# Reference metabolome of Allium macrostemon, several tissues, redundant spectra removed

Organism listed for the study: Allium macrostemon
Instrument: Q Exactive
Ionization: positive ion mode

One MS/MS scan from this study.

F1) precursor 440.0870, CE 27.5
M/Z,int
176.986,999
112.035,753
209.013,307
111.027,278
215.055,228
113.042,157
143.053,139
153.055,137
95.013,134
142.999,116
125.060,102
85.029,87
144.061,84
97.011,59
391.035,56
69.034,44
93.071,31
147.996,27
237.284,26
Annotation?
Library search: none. Formula: undetermined. Small ions: 153.055 C8H9O3+, 125.060 C7H9O2+, 95.013 C5H3O2+.
